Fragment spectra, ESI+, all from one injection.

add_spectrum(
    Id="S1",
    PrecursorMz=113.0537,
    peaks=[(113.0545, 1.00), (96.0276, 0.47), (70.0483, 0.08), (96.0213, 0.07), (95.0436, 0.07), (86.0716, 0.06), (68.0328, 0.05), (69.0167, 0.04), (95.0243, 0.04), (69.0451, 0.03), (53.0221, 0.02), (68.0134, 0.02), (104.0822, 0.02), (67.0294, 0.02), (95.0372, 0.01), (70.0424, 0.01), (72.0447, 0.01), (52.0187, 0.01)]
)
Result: The ion is C4H6N3O+. The selected precursor is its M+1 isotope peak. Retention 8.7 min. Collision energy 53.

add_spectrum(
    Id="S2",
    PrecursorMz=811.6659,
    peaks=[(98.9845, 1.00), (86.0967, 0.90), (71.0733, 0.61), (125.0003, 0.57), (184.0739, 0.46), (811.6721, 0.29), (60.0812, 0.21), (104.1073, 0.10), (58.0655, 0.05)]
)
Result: Tentatively the lipid SM 42:3;O2 (C47H92N2O6P, [M]+). Retention 8.8 min. Collision energy 53.
Peak assignments: 58.0655 C3H8N+; 60.0812 C3H10N+; 86.0967 C5H12N+; 98.9845 H4O4P+; 104.1073 C5H14NO+; 125.0003 C2H6O4P+; 184.0739 C5H15NO4P+; 811.6721 C47H92N2O6P+ precursor

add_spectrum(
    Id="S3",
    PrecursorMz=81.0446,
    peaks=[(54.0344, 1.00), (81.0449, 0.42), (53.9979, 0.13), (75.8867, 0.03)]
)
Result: Likely formula C4H4N2 ([M+H]+, ion C4H5N2+). Retention 8.6 min. Collision energy 53.
Chance of each structure for C4H4N2 [M+H]+: Pyrimidine, c1cncnc1 (30%); Pyrazine, c1cnccn1 (30%); Pyridazine, c1ccnnc1 (12%); not listed (28%)
Peak assignments: 54.0344 C3H4N+ (loss of HCN); 81.0449 C4H5N2+ precursor

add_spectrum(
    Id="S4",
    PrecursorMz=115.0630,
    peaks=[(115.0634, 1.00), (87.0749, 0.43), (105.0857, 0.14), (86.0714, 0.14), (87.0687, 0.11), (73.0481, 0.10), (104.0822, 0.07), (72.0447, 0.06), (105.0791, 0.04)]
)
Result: Formula: undetermined. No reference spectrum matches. The spectrum may be mixed. Retention 8.7 min. Collision energy 53.

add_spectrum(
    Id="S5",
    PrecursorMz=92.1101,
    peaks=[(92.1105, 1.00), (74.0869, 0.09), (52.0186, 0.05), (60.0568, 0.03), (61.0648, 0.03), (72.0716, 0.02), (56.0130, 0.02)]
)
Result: Formula: undetermined. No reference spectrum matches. Retention 8.6 min. Collision energy 53.

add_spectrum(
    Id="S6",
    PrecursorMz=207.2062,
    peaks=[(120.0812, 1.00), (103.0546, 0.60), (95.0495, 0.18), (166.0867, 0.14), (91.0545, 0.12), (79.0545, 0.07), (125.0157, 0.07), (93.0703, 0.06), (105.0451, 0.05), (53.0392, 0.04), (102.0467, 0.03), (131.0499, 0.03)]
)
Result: Formula: undetermined. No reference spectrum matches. The spectrum may be mixed. Retention 8.5 min. Collision energy 53.

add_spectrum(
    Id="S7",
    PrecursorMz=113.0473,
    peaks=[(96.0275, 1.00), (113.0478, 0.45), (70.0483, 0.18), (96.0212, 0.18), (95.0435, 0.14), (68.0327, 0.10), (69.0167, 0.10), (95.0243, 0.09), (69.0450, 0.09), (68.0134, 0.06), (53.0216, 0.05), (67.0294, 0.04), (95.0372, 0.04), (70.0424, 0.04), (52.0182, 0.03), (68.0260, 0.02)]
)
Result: Formula: undetermined. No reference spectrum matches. The spectrum may be mixed. Retention 8.8 min. Collision energy 53.

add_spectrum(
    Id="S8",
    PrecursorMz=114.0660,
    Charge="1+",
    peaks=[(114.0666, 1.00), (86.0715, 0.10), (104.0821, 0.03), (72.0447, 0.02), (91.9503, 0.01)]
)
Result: Likely Creatinine, CN1CC(=O)NC1=N or a close isomer (C4H7N3O, [M+H]+). Retention 8.6 min. Collision energy 53.
Chance of each structure: Creatinine, CN1CC(=O)NC1=N as [M+H]+ (36%); Creatine, CN(CC(=O)O)C(=N)N as [M+H-H2O]+ (5%); not listed (59%)
Peak assignments: 72.0447 C3H6NO+ (loss of CH2N2); 86.0715 C3H8N3+ (loss of CO); 114.0666 C4H8N3O+ precursor

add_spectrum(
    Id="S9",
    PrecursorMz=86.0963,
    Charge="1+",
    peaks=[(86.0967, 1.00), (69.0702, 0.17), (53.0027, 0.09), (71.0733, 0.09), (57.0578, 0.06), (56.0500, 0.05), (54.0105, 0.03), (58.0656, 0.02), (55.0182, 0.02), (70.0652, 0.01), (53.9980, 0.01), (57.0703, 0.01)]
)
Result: Likely formula C5H11N ([M+H]+, ion C5H12N+). Retention 8.6 min. Collision energy 53.
Chance of each structure for C5H11N [M+H]+: pentan-3-imine, CCC(=N)CC (8%); 2-ethyl-3-methylaziridine, CCC1NC1C (3%); pentan-2-imine, CCCC(C)=N (3%); not listed (86%)
Peak assignments: 56.0500 C3H6N+ (loss of C2H6); 57.0703 C4H9+ (loss of CH3N); 58.0656 C3H8N+ (loss of C2H4); 69.0702 C5H9+ (loss of NH3); 70.0652 C4H8N+ (loss of CH4); 86.0967 C5H12N+ precursor

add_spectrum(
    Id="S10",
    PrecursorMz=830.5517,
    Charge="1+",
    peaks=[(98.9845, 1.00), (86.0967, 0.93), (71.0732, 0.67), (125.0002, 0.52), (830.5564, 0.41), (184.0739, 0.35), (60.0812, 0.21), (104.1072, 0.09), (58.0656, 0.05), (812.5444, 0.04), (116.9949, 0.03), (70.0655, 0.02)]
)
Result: Formula: undetermined. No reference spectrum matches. Retention 8.6 min. Collision energy 53.

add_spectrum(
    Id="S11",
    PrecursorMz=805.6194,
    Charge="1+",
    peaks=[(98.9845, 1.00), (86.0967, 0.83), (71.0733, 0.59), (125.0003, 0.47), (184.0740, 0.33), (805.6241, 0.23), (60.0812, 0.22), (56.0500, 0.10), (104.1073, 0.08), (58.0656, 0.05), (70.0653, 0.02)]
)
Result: Formula: undetermined. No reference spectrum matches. Retention 8.7 min. Collision energy 53.

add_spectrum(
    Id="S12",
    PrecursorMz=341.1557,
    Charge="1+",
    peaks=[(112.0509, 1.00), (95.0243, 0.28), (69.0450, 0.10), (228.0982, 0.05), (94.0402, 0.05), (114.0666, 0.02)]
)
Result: Formula: undetermined. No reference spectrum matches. Retention 8.7 min. Collision energy 53.

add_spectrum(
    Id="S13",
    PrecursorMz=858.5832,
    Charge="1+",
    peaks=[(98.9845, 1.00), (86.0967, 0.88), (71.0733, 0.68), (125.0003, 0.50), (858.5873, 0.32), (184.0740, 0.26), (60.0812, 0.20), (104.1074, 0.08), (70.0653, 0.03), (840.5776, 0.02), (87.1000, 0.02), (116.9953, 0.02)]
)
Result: Formula: undetermined. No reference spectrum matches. Retention 8.6 min. Collision energy 53.

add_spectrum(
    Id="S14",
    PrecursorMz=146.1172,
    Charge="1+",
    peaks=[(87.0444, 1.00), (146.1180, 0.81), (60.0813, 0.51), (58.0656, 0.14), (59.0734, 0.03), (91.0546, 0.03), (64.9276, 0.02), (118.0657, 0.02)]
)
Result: Tentatively Deoxycarnitine, C[N+](C)(C)CCCC(=O)O (C7H16NO2, [M]+). Retention 8.8 min. Collision energy 53.
Chance of each structure for C7H16NO2 [M]+: Deoxycarnitine, C[N+](C)(C)CCCC(=O)O (67%); Acetylcholine, CC(=O)OCC[N+](C)(C)C (16%); not listed (17%)
Peak assignments: 58.0656 C3H8N+ (loss of C4H8O2); 60.0813 C3H10N+ (loss of C4H6O2); 87.0444 C4H7O2+ (loss of C3H9N); 146.1180 C7H16NO2+ precursor

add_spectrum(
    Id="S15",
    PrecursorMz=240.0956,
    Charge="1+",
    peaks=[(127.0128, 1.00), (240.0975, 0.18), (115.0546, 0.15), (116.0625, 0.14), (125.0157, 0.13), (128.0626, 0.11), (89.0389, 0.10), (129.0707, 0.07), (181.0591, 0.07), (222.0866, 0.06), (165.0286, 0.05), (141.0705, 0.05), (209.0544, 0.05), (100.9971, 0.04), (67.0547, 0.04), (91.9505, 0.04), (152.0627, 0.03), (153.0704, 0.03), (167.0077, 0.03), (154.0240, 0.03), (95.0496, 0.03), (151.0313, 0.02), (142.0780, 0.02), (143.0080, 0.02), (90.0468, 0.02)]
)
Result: The ion is C13H17ClNO+. The selected precursor is its M+2 isotope peak. Retention 8.7 min. Collision energy 53.

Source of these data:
Organism or sample type: Rattus norvegicus
Mass spectrometer: Thermo Q Exactive Orbitrap
Run details: time: 3 weeks treatment; treatment: vehicle (saline); health: chronic social isolation (depression model); material: serum; group: Chronic social isolation; chromatography: HILIC; SeQuant ZIC-HILIC (150 x 2.1mm,5um)
Data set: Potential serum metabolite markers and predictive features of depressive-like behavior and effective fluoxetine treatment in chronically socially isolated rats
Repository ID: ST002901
